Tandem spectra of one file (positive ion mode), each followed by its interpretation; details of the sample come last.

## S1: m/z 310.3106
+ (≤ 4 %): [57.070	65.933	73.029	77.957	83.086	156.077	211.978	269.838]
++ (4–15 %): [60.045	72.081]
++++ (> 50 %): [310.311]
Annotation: Ion formula probably C20H40NO+. tR 425 s.
Annotated peaks: m/z 57.070 C4H9+; m/z 60.045 C2H6NO+; m/z 72.081 C4H10N+; m/z 83.086 C6H11+; m/z 310.311 C20H40NO+ precursor

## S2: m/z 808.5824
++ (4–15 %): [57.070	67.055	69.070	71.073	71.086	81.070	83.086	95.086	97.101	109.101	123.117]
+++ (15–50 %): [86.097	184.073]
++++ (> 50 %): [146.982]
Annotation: Ion formula probably C44H84NNaO8P+. tR 427 s.
Annotated peaks: m/z 57.070 C4H9+; m/z 67.055 C5H7+; m/z 69.070 C5H9+; m/z 71.086 C5H11+; m/z 81.070 C6H9+; m/z 83.086 C6H11+; m/z 86.097 C5H12N+; m/z 95.086 C7H11+; m/z 97.101 C7H13+; m/z 109.101 C8H13+; m/z 123.117 C9H15+; m/z 146.982 C2H5NaO4P+

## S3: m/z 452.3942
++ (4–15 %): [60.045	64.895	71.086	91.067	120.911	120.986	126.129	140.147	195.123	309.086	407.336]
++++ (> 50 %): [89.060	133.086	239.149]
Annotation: Likely CCCCCCCCCCCCCCOCCOCCOCCOCCOCCO or a close isomer (C24H50O6, [M+NH4]+). Likely class: Organooxygen compounds. tR 419 s.
Ranked candidates for C24H50O6 [M+NH4]+: CCCCCCCCCCCCCCOCCOCCOCCOCCOCCO (0.73); something else (0.27)
Annotated peaks: m/z 71.086 C5H11+; m/z 195.123 C8H19O5+; m/z 239.149 C10H23O6+; m/z 407.336 C22H47O6+ loss of C2H7N

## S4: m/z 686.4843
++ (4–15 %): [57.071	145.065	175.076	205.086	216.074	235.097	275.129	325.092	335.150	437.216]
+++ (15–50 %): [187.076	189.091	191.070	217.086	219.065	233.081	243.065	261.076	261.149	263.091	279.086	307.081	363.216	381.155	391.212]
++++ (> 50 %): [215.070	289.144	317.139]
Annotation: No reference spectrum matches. No formula scored well. tR 431 s.

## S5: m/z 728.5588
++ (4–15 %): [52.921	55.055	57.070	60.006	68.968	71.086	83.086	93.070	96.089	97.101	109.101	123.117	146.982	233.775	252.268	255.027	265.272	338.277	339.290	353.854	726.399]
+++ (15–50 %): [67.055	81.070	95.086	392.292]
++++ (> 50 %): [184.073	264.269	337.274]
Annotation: Likely formula C41H78NO7P ([M+H]+, ion C41H79NO7P+). Likely class: Glycerophospholipids. A better scan would help confirm this. tR 432 s.
Annotated peaks: m/z 55.055 C4H7+; m/z 57.070 C4H9+; m/z 67.055 C5H7+; m/z 71.086 C5H11+; m/z 81.070 C6H9+; m/z 83.086 C6H11+; m/z 93.070 C7H9+; m/z 95.086 C7H11+; m/z 97.101 C7H13+; m/z 109.101 C8H13+; m/z 123.117 C9H15+; m/z 184.073 C5H15NO4P+; m/z 252.268 C17H34N+; m/z 264.269 C18H34N+; m/z 337.274 C21H37O3+; m/z 339.290 C21H39O3+; m/z 392.292 C20H43NO4P+

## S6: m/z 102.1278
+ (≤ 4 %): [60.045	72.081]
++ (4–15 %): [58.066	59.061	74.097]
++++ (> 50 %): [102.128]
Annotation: Likely Triethylamine, CCN(CC)CC (C6H15N, [M+H]+). tR 429 s.
Ranked candidates for C6H15N [M+H]+: Triethylamine, CCN(CC)CC (0.81); something else (0.19)
Annotated peaks: m/z 58.066 C3H8N+ loss of C3H8; m/z 72.081 C4H10N+ loss of C2H6; m/z 74.097 C4H12N+ loss of C2H4; m/z 102.128 C6H16N+ precursor

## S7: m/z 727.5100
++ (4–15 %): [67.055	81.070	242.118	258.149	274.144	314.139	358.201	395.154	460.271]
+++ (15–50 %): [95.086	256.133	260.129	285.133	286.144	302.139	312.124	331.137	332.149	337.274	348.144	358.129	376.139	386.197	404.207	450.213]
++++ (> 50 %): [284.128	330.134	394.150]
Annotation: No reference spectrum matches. No formula scored well. Low-mass fragments fit 95.086 C7H11+, 81.070 C6H9+, 67.055 C5H7+. tR 424 s.

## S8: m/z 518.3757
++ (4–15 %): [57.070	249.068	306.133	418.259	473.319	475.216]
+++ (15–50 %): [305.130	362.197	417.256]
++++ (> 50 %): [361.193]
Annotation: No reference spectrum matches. Candidate ion formulas, none certain: C31H53NO3P+ (56% of fragment height). tR 433 s.

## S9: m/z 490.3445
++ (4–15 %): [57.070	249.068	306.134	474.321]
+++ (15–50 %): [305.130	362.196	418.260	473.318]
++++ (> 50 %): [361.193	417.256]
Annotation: Ion formula probably C29H49NO3P+. A better scan would help confirm this. tR 433 s.
Ranked candidates for C29H45O3P [M+NH4]+: bis(2,4-ditert-butylphenyl) methyl phosphite, COP(Oc1ccc(C(C)(C)C)cc1C(C)(C)C)Oc1ccc(C(C)(C)C)cc1C(C)(C)C (0.29); CC(C)(C)c1ccc(OP(C)(=O)Oc2ccc(C(C)(C)C)cc2C(C)(C)C)c(C(C)(C)C)c1 (0.08); something else (0.63)
Annotated peaks: m/z 57.070 C4H9+; m/z 249.068 C13H14O3P+; m/z 305.130 C17H22O3P+ loss of C12H27N; m/z 361.193 C21H30O3P+ loss of C8H19N; m/z 417.256 C25H38O3P+ loss of C4H11N; m/z 473.318 C29H46O3P+ loss of NH3

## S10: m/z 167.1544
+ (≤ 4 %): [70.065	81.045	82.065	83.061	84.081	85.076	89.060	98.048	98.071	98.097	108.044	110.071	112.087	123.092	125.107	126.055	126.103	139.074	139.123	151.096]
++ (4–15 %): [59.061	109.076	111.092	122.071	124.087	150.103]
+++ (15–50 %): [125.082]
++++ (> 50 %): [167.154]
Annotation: Ion formula probably C10H19N2+. Another ion of the same compound would help confirm this. tR 417 s.

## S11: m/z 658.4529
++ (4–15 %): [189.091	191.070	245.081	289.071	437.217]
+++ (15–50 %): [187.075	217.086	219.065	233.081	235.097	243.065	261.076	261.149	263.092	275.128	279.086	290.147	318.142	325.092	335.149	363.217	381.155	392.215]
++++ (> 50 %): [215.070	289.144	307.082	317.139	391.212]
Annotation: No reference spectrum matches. Candidate ion formulas, none certain: C35H64NO10+ (81% of fragment height). tR 431 s.

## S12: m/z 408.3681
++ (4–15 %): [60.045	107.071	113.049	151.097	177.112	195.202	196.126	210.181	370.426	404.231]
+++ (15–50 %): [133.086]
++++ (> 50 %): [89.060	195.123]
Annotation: [M+NH4]+ of C22H46O5; a weak lead is 2-[2-[2-(2-tetradecoxyethoxy)ethoxy]ethoxy]ethanol, CCCCCCCCCCCCCCOCCOCCOCCOCCO or something close to it. tR 420 s.
Ranked candidates for C22H46O5 [M+NH4]+: 2-[2-[2-(2-tetradecoxyethoxy)ethoxy]ethoxy]ethanol, CCCCCCCCCCCCCCOCCOCCOCCOCCO (0.62); something else (0.38)
Annotated peaks: m/z 107.071 C4H11O3+; m/z 151.097 C6H15O4+; m/z 195.123 C8H19O5+

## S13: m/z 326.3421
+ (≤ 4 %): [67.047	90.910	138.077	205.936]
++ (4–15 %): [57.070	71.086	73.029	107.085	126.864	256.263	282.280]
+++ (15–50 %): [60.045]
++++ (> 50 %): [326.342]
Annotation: Likely amylamine-C16:0, CCCCCCCCCCCCCCCC(=O)NCCCCC or a close isomer (C21H43NO, [M+H]+). tR 426 s.
Annotated peaks: m/z 57.070 C4H9+; m/z 60.045 C2H6NO+; m/z 71.086 C5H11+; m/z 107.085 C8H11+; m/z 256.263 C16H34NO+ loss of C5H10; m/z 282.280 C18H36NO+ loss of C3H8; m/z 326.342 C21H44NO+ precursor

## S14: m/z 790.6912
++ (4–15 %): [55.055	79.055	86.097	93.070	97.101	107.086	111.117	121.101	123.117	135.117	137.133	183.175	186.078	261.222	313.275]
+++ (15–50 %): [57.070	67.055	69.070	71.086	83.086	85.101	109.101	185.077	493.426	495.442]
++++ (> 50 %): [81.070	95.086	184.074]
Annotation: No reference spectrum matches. No formula scored well. Low-mass fragments fit 137.133 C10H17+, 135.117 C10H15+, 123.117 C9H15+, 121.101 C9H13+, 111.117 C8H15+, 109.101 C8H13+, 107.086 C8H11+, 97.101 C7H13+, 95.086 C7H11+, 93.070 C7H9+, 86.097 C5H12N+, 85.101 C6H13+, 83.086 C6H11+, 81.070 C6H9+, 79.055 C6H7+, 71.086 C5H11+, 69.070 C5H9+, 67.055 C5H7+, 57.070 C4H9+, 55.055 C4H7+. tR 422 s.

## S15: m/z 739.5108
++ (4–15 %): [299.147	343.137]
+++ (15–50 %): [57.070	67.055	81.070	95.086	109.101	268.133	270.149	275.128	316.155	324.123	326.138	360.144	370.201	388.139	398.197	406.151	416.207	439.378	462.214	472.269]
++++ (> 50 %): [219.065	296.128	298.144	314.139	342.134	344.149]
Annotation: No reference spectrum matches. Candidate ion formulas, none certain: C40H71N2O10+ (92% of fragment height). If C40H71N2O10+: fragments: 439.378 C27H51O4+, 406.151 C20H24NO8+, 398.197 C23H28NO5+, 388.139 C20H22NO7+, 370.201 C22H28NO4+, 360.144 C19H22NO6+, 344.149 C19H22NO5+, 342.134 C19H20NO5+, 326.138 C19H20NO4+, 324.123 C19H18NO4+, 316.155 C18H22NO4+, 314.139 C18H20NO4+, 298.144 C18H20NO3+, 296.128 C18H18NO3+, 275.128 C16H19O4+, 270.149 C17H20NO2+, 268.133 C17H18NO2+, 219.065 C12H11O4+, 109.101 C8H13+, 95.086 C7H11+, 81.070 C6H9+, 67.055 C5H7+, 57.070 C4H9+. tR 429 s.

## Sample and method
Organism or sample type: Homo sapiens
Instrument: Q Exactive
Material: human milk
